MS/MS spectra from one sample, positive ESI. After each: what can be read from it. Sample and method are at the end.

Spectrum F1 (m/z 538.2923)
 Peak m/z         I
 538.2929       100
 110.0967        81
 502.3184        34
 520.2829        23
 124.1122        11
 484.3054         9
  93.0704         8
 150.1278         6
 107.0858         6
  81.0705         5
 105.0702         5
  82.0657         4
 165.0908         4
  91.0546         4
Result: Neutral losses: H2O to 520.2829, HCl to 502.3184. Fragments with one fitting formula: 150.1278 C10H16N+, 124.1122 C8H14N+, 110.0967 C7H12N+, 107.0858 C8H11+, 105.0702 C8H9+, 93.0704 C7H9+, 82.0657 C5H8N+, 81.0705 C6H9+. No confident formula. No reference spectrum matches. tR 8.1 min.

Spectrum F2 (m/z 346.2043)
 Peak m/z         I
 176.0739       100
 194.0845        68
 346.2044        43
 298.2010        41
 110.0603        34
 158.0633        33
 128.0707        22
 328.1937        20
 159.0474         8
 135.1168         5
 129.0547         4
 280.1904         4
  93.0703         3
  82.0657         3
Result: Tentative composition C17H32NO4S+. Confidence 0.87. tR 8.1 min.
Annotated peaks: 110.0603: C6H8NO+ | 128.0707: C6H10NO2+ | 135.1168: C10H15+ | 158.0633: C7H12NOS+ | 159.0474: C7H11O2S+ | 176.0739: C7H14NO2S+ | 194.0845: C7H16NO3S+ | 346.2044: C17H32NO4S+ (precursor)

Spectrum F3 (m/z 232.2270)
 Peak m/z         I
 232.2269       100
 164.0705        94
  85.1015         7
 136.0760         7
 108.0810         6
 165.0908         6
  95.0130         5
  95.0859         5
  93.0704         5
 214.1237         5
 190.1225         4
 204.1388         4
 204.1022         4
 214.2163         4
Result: Tentative composition C13H30NO2+. tR 8.1 min.

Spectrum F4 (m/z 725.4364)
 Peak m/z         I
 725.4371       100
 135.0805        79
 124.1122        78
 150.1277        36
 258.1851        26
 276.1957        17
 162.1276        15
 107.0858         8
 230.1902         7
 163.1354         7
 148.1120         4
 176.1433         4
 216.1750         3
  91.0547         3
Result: Fragments with one fitting formula: 150.1277 C10H16N+, 148.1120 C10H14N+, 135.0805 C9H11O+, 124.1122 C8H14N+, 107.0858 C8H11+. No confident formula. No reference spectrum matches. tR 8.2 min.

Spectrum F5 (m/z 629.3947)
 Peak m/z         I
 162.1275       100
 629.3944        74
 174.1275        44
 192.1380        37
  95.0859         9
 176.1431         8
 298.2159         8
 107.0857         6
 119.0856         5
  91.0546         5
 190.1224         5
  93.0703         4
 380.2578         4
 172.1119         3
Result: Fragments with one fitting formula: 107.0857 C8H11+, 95.0859 C7H11+. No confident formula. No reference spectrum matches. tR 8.2 min.

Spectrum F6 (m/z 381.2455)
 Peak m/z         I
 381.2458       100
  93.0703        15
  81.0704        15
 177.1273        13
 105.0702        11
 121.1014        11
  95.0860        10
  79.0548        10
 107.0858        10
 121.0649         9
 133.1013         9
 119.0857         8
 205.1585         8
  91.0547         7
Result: Formula candidates: C22H37O3S+ (95% of fragment height). Under C22H37O3S+: fragments: 205.1585 C14H21O+, 177.1273 C12H17O+, 133.1013 C10H13+, 121.1014 C9H13+, 121.0649 C8H9O+, 119.0857 C9H11+, 107.0858 C8H11+, 105.0702 C8H9+, 95.0860 C7H11+, 93.0703 C7H9+, 91.0547 C7H7+, 81.0704 C6H9+, 79.0548 C6H7+. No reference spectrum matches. tR 8.2 min.

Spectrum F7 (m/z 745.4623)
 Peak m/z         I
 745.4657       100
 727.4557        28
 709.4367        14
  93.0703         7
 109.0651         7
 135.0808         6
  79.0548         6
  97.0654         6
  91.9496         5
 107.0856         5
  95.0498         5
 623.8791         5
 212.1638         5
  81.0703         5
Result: Tentative composition C41H65N2O10+. Confidence 0.57. tR 8.2 min.
Annotated peaks: 79.0548: C6H7+ | 81.0703: C6H9+ | 93.0703: C7H9+ | 95.0498: C6H7O+ | 97.0654: C6H9O+ | 107.0856: C8H11+ | 109.0651: C7H9O+ | 135.0808: C9H11O+ | 727.4557: C41H63N2O9+ loss of H2O | 745.4657: C41H65N2O10+ (precursor)
Ranked candidates for C41H61NO10 [M+NH4]+: C=C1CC2CCC34CC5(C)OC6C(O3)C3OC(CCC3OC6C5O4)CC(=O)CC3C(CC4OC(CCC1O2)CC(C)C4=C)OC(CC(O)CN)C3C (0.29) | C=C1CC2CCC34CC5OC6C(OC7CCC(CC(=O)CC8C(CC9OC(CCC1O2)CC(C)C9=C)OC(CC(O)CN)C8C)OC7C6O3)C5CO4 (0.05) | C=C1CC2CCC34CC5OC6C(OC7CCC(CC(=O)CC8C(CC9OC(CCC1O2)CC(C)C9=C)CC(CC(O)CN)C8OC)OC7C6O3)C5O4 (0.05) | other (0.61)

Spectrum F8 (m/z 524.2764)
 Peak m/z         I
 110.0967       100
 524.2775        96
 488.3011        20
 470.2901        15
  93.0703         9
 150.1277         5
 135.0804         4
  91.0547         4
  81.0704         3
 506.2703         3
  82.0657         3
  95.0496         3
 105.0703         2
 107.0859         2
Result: Neutral losses: HCl to 488.3011. Fragments with one fitting formula: 110.0967 C7H12N+, 93.0703 C7H9+. No confident formula. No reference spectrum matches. tR 8.2 min.

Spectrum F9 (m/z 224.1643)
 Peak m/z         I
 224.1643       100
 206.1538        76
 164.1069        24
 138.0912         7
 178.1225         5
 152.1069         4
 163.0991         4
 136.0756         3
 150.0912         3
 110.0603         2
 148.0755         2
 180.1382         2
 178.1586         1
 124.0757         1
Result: Likely formula C13H21NO2 ([M+H]+, ion C13H22NO2+). Confidence 0.85. tR 8.2 min.
Annotated peaks: 136.0756: C8H10NO+ loss of C5H12O | 138.0912: C8H12NO+ loss of C5H10O | 152.1069: C9H14NO+ loss of C4H8O | 164.1069: C10H14NO+ loss of C3H8O | 178.1225: C11H16NO+ loss of C2H6O | 206.1538: C13H20NO+ loss of H2O | 224.1643: C13H22NO2+ (precursor)

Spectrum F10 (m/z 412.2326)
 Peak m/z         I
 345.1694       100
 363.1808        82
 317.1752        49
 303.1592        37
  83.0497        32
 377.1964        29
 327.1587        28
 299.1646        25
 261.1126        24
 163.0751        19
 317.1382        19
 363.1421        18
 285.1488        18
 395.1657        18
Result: Likely formula C21H30O7 ([M+NH4]+, ion C21H34NO7+). Confidence 0.94. tR 8.2 min.
Annotated peaks: 83.0497: C5H7O+ | 163.0751: C10H11O2+ | 285.1488: C18H21O3+ | 299.1646: C19H23O3+ | 303.1592: C18H23O4+ | 317.1752: C19H25O4+ loss of C2H9NO3 | 363.1808: C20H27O6+ loss of CH7NO | 377.1964: C21H29O6+ loss of H2O + NH3

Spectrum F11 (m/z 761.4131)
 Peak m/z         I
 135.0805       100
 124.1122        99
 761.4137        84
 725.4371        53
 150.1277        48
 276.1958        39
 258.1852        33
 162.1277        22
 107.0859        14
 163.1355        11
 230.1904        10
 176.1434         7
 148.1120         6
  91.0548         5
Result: Fragments with one fitting formula: 162.1277 C11H16N+, 150.1277 C10H16N+, 135.0805 C9H11O+, 124.1122 C8H14N+, 107.0859 C8H11+, 91.0548 C7H7+. No confident formula. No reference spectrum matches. tR 8.3 min.

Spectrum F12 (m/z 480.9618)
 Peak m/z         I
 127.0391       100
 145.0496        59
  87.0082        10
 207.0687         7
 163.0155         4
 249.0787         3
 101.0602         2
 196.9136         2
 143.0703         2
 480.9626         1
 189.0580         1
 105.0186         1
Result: Fragments with one fitting formula: 127.0391 C6H7O3+, 87.0082 C3H3O3+. No confident formula. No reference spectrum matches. tR 8.3 min.

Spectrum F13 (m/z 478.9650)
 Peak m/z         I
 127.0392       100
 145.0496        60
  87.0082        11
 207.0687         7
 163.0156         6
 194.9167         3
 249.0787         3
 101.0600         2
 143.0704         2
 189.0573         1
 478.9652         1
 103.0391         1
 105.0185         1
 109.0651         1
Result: Fragments with one fitting formula: 127.0392 C6H7O3+, 87.0082 C3H3O3+. No confident formula. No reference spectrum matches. tR 8.3 min.

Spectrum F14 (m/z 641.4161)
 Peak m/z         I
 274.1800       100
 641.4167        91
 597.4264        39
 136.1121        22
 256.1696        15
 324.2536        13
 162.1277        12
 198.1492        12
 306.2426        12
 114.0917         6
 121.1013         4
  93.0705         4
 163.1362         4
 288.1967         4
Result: Tentative composition C37H57N2O7+. Confidence 0.88. tR 8.3 min.
Annotated peaks: 93.0705: C7H9+ | 114.0917: C6H12NO+ | 121.1013: C9H13+ | 136.1121: C9H14N+ | 162.1277: C11H16N+ | 198.1492: C11H20NO2+ | 256.1696: C17H22NO+ | 274.1800: C17H24NO2+ | 306.2426: C19H32NO2+ | 324.2536: C19H34NO3+ | 597.4264: C36H57N2O5+ loss of CO2 | 641.4167: C37H57N2O7+ (precursor)

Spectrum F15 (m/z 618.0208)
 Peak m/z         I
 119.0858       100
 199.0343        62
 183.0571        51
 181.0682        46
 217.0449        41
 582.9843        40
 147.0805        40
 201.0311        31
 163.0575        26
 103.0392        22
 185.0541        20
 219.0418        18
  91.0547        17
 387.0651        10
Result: Fragments with one fitting formula: 147.0805 C10H11O+, 119.0858 C9H11+, 103.0392 C4H7O3+, 91.0547 C7H7+. No confident formula. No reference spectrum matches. tR 8.4 min.

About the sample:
Source given for the study: environmental samples
Instrument: Q Exactive
Study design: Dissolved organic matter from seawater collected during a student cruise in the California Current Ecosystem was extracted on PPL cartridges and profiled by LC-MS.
Setting: California Current Ecosystem, open ocean
Extract: solid-phase extraction, PPL cartridge
Material: seawater dissolved organic matter
Data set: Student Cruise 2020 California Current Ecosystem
Tags: DOM, Ocean, CCE
